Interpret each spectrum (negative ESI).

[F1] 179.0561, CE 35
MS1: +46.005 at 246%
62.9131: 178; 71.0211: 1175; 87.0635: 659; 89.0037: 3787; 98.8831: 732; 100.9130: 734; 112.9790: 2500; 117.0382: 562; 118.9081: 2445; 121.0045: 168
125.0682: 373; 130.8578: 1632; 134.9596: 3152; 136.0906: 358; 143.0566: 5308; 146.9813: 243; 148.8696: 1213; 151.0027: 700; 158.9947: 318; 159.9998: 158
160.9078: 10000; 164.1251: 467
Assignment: Ion formula probably C6H11O6-. Some main peaks are unassigned, so the spectrum may be mixed. Elutes at 1296 s.

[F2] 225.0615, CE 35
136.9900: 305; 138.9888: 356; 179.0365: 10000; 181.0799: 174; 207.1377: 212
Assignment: Ion formula probably C7H13O8-. Some main peaks are unassigned, so the spectrum may be mixed. The spectrum may be mixed. Elutes at 1309 s.

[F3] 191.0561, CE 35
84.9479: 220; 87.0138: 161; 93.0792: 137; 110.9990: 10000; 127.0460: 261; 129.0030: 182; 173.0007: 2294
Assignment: Ion formula probably C7H11O6-. Some main peaks are unassigned, so the spectrum may be mixed. The spectrum may be mixed. Elutes at 1285 s.

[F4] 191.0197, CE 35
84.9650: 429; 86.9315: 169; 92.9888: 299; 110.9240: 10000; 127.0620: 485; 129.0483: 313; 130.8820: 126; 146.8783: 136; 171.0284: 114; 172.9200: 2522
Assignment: Ion formula probably C6H7O7-. Some main peaks are unassigned, so the spectrum may be mixed. The spectrum may be mixed. Elutes at 1290 s.

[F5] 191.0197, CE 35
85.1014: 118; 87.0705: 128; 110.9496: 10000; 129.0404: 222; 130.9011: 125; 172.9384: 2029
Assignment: Ion formula probably C6H7O7-. Some main peaks are unassigned, so the spectrum may be mixed. The spectrum may be mixed. Elutes at 1262 s.

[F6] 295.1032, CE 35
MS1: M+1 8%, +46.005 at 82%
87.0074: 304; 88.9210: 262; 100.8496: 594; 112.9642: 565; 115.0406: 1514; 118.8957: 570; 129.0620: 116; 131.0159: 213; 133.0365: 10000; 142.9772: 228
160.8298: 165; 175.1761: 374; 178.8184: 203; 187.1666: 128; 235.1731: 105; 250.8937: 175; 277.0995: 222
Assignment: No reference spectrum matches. No confident formula. Neutral losses: C6H12O6 to 115.0406. Elutes at 1278 s.

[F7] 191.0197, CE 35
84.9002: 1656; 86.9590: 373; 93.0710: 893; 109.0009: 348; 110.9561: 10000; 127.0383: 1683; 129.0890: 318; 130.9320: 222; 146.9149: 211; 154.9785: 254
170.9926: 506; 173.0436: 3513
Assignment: Ion formula probably C6H7O7-. This scan alone may not settle the call. Some main peaks are unassigned, so the spectrum may be mixed. The spectrum may be mixed. Elutes at 1322 s.

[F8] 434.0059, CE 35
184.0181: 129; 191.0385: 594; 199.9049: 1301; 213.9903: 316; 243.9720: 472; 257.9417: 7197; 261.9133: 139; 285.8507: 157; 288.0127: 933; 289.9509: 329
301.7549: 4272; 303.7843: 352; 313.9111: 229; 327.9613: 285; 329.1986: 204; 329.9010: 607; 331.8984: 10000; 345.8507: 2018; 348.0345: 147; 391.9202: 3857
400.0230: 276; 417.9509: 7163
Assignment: Reads as inorganic or metal-containing ion. Elutes at 1273 s.

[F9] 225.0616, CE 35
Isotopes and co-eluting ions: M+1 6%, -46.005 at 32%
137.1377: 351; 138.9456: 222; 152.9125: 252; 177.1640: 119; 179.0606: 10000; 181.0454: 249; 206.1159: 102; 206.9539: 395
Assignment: The ion is C7H13O8-. Some main peaks are unassigned, so the spectrum may be mixed. Elutes at 1336 s.

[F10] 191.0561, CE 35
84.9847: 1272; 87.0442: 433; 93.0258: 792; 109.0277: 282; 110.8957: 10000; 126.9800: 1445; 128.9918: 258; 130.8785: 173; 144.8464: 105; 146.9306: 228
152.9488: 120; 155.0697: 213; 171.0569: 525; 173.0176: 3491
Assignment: Ion formula probably C7H11O6-. Some main peaks are unassigned, so the spectrum may be mixed. The spectrum may be mixed. Elutes at 1315 s.

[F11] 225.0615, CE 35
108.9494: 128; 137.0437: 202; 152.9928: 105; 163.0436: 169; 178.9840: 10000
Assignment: Ion formula probably C7H13O8-. This scan alone may not settle the call. Some main peaks are unassigned, so the spectrum may be mixed. The spectrum may be mixed. Elutes at 1282 s.

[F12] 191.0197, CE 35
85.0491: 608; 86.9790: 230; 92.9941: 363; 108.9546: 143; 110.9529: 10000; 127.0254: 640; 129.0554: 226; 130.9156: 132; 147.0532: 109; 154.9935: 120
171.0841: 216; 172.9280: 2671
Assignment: Reads as inorganic or metal-containing ion. The spectrum may be mixed. Elutes at 1293 s.

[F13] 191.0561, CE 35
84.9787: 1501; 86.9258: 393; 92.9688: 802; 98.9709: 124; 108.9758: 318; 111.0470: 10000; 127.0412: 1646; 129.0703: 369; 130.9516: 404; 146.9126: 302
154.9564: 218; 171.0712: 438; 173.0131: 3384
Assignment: C7H11O6-; most likely C7H12O6 as [M-H]-. No structure assigned. Some main peaks are unassigned, so the spectrum may be mixed. The spectrum may be mixed. Elutes at 1318 s.

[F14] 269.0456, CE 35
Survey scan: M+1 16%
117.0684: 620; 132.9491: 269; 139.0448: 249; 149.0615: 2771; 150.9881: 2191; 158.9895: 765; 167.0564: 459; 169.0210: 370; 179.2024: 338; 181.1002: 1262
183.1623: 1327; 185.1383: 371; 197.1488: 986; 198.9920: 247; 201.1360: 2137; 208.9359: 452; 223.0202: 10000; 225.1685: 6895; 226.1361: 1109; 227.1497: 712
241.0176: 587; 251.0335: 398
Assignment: Ion formula probably C15H9O5-. Some main peaks are unassigned, so the spectrum may be mixed. Elutes at 1294 s.

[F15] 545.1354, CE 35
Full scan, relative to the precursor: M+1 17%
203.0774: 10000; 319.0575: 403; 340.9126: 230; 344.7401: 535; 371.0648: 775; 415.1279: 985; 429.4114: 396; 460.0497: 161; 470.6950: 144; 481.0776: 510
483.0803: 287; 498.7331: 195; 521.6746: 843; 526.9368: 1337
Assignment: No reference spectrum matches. Candidate ion formulas, none certain: C33H22FN2O3S- 0.24. Elutes at 1263 s.

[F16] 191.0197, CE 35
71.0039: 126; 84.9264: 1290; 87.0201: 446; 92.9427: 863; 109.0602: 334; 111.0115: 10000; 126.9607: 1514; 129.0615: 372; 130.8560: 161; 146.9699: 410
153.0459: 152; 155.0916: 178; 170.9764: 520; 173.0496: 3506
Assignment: C6H7O7-; most likely C6H8O7 as [M-H]-. No structure assigned. Some main peaks are unassigned, so the spectrum may be mixed. The spectrum may be mixed. Elutes at 1318 s.

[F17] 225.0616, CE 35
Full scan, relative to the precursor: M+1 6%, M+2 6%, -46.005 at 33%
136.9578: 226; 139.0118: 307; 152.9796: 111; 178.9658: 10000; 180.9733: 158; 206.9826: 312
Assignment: Ion formula probably C7H13O8-. Some main peaks are unassigned, so the spectrum may be mixed. Elutes at 1302 s.

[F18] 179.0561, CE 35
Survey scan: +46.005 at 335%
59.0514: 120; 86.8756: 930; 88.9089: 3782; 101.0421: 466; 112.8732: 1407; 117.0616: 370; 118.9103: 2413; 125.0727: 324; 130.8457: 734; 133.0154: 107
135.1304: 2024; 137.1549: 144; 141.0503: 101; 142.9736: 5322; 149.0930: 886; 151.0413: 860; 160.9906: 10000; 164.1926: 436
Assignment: Ion formula probably C6H11O6-. This scan alone may not settle the call. Some main peaks are unassigned, so the spectrum may be mixed. Elutes at 1300 s.

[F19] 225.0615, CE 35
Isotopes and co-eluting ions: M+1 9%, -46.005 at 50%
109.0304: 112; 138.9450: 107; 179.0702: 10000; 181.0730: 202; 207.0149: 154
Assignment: Ion formula probably C7H13O8-. This scan alone may not settle the call. Some main peaks are unassigned, so the spectrum may be mixed. Elutes at 1276 s.

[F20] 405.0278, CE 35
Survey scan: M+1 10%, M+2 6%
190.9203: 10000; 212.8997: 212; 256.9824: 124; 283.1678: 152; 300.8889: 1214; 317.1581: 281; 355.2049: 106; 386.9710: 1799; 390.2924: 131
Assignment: Reads as inorganic or metal-containing ion. Elutes at 1280 s.

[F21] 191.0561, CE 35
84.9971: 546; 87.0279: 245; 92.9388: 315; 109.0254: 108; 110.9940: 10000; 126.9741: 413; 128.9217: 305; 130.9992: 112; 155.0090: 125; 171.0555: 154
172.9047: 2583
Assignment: Ion formula probably C7H11O6-. The spectrum may be mixed. Elutes at 1291 s.
Peaks: m/z 110.9940 CH3O6-

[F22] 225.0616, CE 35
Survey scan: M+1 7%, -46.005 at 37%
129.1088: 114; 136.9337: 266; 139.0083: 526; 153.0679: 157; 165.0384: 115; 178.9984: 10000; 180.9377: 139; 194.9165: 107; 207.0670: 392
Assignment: Ion formula probably C7H13O8-. This scan alone may not settle the call. Some main peaks are unassigned, so the spectrum may be mixed. Elutes at 1330 s.

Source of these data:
Listed for the study as a whole: Petroselinum crispum, blank sample
MS platform: LTQ-FT (Thermo Fisher Scientific)
Run details: treatment: greenhouse grown; cultivar: Paramount; organism: Petroselinum crispum; tissue: shoot
Study: LC-MS analysis of parsley
